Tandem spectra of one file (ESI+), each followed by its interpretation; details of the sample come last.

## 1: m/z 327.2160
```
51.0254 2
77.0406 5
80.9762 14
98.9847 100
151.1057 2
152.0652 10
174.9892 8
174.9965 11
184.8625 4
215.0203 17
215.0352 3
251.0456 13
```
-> Best ion formula, uncertain: C18H31O5+. The call may need more than this one scan. Some main peaks are unassigned, so the spectrum may be mixed. It comes off at 1540 s.

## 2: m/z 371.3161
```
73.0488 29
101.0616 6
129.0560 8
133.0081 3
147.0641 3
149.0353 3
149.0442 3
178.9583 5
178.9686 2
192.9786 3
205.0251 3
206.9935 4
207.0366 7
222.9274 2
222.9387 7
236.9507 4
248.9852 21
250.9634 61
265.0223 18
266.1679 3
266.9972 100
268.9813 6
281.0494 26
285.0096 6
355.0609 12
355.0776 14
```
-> Likely siloxane background ion. It comes off at 1525 s.

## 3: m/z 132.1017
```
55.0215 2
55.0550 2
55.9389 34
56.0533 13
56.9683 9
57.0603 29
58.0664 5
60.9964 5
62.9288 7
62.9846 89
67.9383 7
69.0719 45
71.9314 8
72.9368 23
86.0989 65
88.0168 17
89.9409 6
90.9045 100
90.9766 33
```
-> Ion formula C6H14NO2+; adduct and structure open. This scan alone may not settle the call. Some main peaks are unassigned, so the spectrum may be mixed. It comes off at 1523 s.

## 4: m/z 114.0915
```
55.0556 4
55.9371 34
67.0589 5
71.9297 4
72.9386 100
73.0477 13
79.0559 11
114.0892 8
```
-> Best ion formula, uncertain: C6H12NO+. The call may need more than this one scan. Some main peaks are unassigned, so the spectrum may be mixed. It comes off at 1524 s.

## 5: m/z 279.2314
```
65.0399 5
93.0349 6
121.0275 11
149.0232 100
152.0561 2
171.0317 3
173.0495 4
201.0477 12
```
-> Best ion formula, uncertain: C18H31O2+. The call may need more than this one scan. Some main peaks are unassigned, so the spectrum may be mixed. It comes off at 1542 s.

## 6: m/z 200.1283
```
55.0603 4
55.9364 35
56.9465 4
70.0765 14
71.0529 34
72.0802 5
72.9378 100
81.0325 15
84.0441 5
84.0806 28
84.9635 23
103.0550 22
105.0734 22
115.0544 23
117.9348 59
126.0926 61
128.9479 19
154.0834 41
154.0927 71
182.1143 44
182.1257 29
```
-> Low-mass fragments fit 126.0926 C7H12NO+, 84.0806 C5H10N+, 84.0441 C4H6NO+. Often a marker: 84.0806 (lysine or pipecolate immonium); isomers are possible. It comes off at 1523 s.

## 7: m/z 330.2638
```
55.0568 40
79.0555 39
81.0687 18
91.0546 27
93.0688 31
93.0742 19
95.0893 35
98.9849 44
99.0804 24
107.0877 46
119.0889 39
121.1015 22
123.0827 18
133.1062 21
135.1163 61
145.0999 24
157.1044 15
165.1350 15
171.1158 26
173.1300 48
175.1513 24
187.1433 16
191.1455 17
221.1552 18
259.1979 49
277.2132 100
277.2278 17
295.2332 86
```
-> Ion formula C18H36NO4+; adduct and structure open. Some main peaks are unassigned, so the spectrum may be mixed. It comes off at 1526 s.

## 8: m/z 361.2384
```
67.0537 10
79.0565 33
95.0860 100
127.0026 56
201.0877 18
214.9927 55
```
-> Low-mass fragments fit 127.0026 C5H3O4+, 95.0860 C7H11+, 67.0537 C5H7+. It comes off at 1532 s.

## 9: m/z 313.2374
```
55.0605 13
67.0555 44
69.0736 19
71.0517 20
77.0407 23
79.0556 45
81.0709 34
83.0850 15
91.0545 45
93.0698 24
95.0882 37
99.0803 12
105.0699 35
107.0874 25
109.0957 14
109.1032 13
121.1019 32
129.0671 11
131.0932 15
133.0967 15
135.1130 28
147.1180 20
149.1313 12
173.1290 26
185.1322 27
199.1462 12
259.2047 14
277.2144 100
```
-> Best ion formula, uncertain: C18H33O4+. This scan alone may not settle the call. It comes off at 1526 s.

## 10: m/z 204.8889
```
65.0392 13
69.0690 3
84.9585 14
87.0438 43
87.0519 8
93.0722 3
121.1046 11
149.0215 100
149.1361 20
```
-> Not annotated. It comes off at 1533 s.

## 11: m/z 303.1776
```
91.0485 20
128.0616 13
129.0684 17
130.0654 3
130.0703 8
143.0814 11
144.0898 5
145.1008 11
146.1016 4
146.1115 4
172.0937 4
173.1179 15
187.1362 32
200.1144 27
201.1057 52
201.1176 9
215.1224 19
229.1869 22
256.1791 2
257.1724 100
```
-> Ion formula C18H24NO3+; adduct and structure open. What was isolated is the M+1 isotope of that ion. It comes off at 1529 s.

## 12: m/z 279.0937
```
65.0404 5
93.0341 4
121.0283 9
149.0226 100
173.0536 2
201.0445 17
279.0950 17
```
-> Ion formula C18H16OP+; adduct and structure open. Some main peaks are unassigned, so the spectrum may be mixed. It comes off at 1523 s.

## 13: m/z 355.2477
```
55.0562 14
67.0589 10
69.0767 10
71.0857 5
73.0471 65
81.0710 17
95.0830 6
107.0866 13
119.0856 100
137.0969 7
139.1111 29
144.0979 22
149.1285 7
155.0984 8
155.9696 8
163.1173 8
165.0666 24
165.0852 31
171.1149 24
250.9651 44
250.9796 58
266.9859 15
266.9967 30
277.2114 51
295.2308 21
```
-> Best ion formula, uncertain: C20H35O5+. Some main peaks are unassigned, so the spectrum may be mixed. It comes off at 1530 s.

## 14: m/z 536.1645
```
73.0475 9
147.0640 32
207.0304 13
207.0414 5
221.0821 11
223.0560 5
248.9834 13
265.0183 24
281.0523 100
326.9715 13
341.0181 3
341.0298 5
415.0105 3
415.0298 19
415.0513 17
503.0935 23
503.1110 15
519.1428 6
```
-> Likely siloxane background ion. It comes off at 1524 s.

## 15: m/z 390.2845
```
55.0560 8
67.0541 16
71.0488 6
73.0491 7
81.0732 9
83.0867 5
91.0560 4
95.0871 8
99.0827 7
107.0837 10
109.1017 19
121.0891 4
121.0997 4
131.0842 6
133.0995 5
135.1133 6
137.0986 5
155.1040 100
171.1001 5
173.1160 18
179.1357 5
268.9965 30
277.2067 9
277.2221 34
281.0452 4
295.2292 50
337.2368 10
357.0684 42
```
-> Best ion formula, uncertain: C20H40NO6+. This ion alone may not settle the call. Some main peaks are unassigned, so the spectrum may be mixed. It comes off at 1530 s.

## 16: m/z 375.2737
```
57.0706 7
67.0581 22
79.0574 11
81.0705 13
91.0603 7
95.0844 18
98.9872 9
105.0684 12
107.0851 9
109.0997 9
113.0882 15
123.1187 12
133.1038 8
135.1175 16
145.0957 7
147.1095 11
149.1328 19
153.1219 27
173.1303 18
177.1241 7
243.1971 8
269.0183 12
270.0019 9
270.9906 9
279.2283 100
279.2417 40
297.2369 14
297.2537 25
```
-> Low-mass fragments fit 149.1328 C11H17+, 135.1175 C10H15+, 107.0851 C8H11+, 81.0705 C6H9+, 57.0706 C4H9+. It comes off at 1543 s.

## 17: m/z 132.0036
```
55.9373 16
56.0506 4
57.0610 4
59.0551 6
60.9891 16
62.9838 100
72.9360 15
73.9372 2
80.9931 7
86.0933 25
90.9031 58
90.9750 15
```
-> Likely inorganic or metal-containing ion. It comes off at 1525 s.

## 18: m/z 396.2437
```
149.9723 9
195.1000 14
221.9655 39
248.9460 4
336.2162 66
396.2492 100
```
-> Best ion formula, uncertain: C20H36NaO6+. What was isolated is the M+1 isotope of that ion. It comes off at 1531 s.

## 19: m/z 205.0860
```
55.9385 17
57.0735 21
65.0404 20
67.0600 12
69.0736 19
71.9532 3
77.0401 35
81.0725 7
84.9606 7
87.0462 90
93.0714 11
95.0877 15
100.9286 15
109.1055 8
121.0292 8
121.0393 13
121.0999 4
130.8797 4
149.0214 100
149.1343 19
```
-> Best ion formula, uncertain: C12H13O3+. This scan alone may not settle the call. Some main peaks are unassigned, so the spectrum may be mixed. It comes off at 1523 s.

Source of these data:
Source given for the study: vinegar
Acquired on: Agilent 5977B,  TripleTOF5600
Material: commercial vinegar
Dataset: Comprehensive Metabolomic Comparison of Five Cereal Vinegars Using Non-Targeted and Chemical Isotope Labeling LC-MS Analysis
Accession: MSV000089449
